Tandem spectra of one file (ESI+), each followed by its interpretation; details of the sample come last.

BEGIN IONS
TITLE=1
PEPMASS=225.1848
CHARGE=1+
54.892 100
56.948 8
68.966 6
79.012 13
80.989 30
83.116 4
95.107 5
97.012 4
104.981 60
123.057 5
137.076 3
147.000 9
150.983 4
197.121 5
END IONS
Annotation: The ion is C14H25O2+. This scan alone may not settle the call. Eluted at 159 s.

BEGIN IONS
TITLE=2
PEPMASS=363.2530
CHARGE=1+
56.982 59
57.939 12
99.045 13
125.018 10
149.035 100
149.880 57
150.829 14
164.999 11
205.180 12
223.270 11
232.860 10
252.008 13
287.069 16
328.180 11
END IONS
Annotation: Ion formula probably C22H35O4+. Much of the strong signal is not assigned to this ion. Eluted at 159 s.

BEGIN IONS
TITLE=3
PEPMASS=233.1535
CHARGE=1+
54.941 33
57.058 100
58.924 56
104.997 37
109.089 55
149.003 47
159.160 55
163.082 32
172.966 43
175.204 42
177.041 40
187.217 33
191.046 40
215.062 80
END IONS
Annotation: Ion formula probably C15H21O2+. Much of the strong signal is not assigned to this ion. Eluted at 159 s.

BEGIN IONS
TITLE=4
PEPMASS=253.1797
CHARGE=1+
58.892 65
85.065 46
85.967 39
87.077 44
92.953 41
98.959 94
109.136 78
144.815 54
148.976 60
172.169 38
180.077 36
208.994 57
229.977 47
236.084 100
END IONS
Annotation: Ion formula probably C15H25O3+. Much of the strong signal is not assigned to this ion. Eluted at 160 s.

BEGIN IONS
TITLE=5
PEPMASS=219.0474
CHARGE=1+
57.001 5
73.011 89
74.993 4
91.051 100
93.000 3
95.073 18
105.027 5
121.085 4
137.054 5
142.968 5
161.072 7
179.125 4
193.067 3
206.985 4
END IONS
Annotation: Ion formula probably C12H11O2S+. This ion alone may not settle the call. Much of the strong signal is not assigned to this ion. Eluted at 160 s.

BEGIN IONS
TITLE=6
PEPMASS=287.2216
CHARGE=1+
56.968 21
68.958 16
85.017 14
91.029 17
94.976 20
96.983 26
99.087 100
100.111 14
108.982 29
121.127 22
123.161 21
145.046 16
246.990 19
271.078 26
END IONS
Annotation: Ion formula probably C16H31O4+. This scan alone may not settle the call. Much of the strong signal is not assigned to this ion. Eluted at 160 s.

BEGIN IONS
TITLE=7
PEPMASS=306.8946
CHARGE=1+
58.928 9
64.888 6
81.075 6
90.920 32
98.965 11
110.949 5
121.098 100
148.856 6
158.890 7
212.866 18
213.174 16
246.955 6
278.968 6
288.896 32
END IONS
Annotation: Reads as inorganic or metal-containing ion. Confidence 0.65. Eluted at 160 s.

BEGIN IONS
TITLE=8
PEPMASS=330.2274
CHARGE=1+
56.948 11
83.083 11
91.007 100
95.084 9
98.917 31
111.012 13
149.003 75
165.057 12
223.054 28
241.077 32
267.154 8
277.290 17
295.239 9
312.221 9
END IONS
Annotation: Ion formula probably C17H32NO5+. Much of the strong signal is not assigned to this ion. Eluted at 160 s.

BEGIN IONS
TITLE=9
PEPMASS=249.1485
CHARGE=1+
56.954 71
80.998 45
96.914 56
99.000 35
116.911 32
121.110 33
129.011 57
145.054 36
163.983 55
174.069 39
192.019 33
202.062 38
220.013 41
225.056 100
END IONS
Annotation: Ion formula probably C15H21O3+. Much of the strong signal is not assigned to this ion. Eluted at 160 s.

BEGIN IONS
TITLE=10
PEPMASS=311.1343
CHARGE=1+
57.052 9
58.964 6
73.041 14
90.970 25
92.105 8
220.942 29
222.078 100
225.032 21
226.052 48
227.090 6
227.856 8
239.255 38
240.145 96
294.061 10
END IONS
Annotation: Reads as siloxane background ion. This scan alone may not settle the call. Confidence 0.93. Eluted at 160 s.

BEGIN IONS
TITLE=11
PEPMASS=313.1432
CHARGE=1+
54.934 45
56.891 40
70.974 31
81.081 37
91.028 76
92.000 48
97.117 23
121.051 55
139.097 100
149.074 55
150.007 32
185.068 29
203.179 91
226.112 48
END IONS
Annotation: No formula scored well. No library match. Eluted at 160 s.

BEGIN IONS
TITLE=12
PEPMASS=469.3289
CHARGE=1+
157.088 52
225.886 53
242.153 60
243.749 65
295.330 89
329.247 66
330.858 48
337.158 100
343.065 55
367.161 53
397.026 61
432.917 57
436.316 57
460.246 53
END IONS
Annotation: Ion formula probably C28H46NaO4+. This ion alone may not settle the call. Eluted at 161 s.

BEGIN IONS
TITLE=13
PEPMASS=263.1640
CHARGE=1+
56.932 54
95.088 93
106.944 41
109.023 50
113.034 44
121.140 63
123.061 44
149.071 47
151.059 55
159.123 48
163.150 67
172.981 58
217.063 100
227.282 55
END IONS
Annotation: No formula scored well. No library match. Eluted at 161 s.

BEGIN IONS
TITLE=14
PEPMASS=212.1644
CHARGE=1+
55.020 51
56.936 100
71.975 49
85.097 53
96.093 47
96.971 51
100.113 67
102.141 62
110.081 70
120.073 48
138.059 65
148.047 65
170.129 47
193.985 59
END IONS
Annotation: Ion formula probably C12H22NO2+. Eluted at 161 s.

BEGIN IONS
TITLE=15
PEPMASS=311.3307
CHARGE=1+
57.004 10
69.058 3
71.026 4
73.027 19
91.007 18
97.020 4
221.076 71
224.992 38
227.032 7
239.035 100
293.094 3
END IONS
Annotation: Reads as siloxane background ion. This scan alone may not settle the call. Confidence 0.93. Eluted at 161 s.

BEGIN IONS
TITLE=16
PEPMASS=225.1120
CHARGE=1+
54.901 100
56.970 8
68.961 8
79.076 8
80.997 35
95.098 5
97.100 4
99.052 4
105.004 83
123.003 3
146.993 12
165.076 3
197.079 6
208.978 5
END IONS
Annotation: The ion is C12H17O4+. This scan alone may not settle the call. Eluted at 161 s.

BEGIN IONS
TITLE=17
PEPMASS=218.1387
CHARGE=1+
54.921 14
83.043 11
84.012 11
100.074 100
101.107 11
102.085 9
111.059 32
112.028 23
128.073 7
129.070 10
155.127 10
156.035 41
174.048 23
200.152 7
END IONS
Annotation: Ion formula probably C10H20NO4+. Much of the strong signal is not assigned to this ion. Eluted at 162 s.

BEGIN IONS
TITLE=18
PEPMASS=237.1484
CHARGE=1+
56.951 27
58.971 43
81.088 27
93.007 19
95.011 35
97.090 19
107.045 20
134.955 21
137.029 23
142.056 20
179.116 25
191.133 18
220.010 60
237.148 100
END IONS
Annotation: Ion formula probably C14H21O3+. This scan alone may not settle the call. Much of the strong signal is not assigned to this ion. Eluted at 162 s.

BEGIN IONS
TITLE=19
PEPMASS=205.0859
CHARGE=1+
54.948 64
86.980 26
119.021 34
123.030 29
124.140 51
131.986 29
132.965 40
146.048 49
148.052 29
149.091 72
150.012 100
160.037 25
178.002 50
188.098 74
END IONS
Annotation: Ion formula probably C12H13O3+. Much of the strong signal is not assigned to this ion. Eluted at 162 s.

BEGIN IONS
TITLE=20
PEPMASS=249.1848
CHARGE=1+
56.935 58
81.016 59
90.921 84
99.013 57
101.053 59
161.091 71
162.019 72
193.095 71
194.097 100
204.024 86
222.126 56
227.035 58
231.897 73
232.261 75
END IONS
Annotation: Ion formula probably C16H25O2+. Much of the strong signal is not assigned to this ion. Eluted at 162 s.

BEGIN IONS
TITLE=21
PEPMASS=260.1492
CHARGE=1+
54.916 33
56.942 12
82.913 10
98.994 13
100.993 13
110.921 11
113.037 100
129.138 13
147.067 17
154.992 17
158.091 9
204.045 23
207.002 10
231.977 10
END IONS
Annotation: Ion formula probably C12H22NO5+. Much of the strong signal is not assigned to this ion. Eluted at 162 s.

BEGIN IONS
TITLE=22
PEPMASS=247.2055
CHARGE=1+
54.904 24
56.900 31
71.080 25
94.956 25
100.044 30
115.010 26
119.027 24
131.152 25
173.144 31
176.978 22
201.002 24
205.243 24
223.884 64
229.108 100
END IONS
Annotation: No formula scored well. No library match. Eluted at 162 s.

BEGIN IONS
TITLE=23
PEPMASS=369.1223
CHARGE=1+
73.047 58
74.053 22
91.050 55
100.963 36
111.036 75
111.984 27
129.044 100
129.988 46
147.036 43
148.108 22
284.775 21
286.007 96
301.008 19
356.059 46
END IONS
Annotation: No formula scored well. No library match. Eluted at 162 s.

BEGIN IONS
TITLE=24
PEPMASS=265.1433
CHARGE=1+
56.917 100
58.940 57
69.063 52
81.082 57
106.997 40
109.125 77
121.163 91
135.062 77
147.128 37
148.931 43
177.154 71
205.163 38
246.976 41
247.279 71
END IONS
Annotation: Ion formula probably C15H21O4+. Much of the strong signal is not assigned to this ion. Eluted at 162 s.

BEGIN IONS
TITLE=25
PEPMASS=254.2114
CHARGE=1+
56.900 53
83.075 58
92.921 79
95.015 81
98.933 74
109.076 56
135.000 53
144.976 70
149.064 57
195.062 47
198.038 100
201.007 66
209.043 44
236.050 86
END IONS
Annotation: Ion formula probably C15H28NO2+. Much of the strong signal is not assigned to this ion. Eluted at 162 s.

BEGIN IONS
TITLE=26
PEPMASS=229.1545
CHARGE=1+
54.936 17
68.987 29
83.053 8
88.023 10
95.075 9
100.124 100
104.905 8
108.065 88 C3H10NO3+
109.038 12
111.005 9
114.084 11
115.048 13
123.049 7
151.077 13
END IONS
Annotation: Ion formula probably C11H21N2O3+. Confidence 0.66. Eluted at 163 s.

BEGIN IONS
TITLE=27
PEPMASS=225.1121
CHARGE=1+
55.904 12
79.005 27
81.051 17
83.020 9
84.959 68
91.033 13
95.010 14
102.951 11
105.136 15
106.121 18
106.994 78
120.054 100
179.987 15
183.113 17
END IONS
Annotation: The ion is C12H17O4+. This scan alone may not settle the call. Much of the strong signal is not assigned to this ion. Eluted at 163 s.

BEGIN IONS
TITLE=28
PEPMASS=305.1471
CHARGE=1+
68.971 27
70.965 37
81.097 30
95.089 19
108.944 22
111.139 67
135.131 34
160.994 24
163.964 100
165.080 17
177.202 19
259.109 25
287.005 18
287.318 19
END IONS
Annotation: Ion formula probably C14H22N2NaO4+. This ion alone may not settle the call. Much of the strong signal is not assigned to this ion. Eluted at 163 s.

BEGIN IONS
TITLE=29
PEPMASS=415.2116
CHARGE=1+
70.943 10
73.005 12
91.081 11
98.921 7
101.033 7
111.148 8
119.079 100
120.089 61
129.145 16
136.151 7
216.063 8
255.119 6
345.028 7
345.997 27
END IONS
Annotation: Ion formula probably C24H31O6+. This scan alone may not settle the call. Much of the strong signal is not assigned to this ion. Eluted at 163 s.

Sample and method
Organism or sample type: Homo sapiens
Mass spectrometer: Orbitrap Eclipse
Study design: Lipidomics of NIST SRM 1950 reference plasma was used to test a capillary LC/nanoelectrospray method on an Orbitrap Tribrid instrument. MS/MS acquisition in the Orbitrap analyzer was compared with acquisition in the quadrupole linear ion trap (QLT), each in triplicate.
Preparation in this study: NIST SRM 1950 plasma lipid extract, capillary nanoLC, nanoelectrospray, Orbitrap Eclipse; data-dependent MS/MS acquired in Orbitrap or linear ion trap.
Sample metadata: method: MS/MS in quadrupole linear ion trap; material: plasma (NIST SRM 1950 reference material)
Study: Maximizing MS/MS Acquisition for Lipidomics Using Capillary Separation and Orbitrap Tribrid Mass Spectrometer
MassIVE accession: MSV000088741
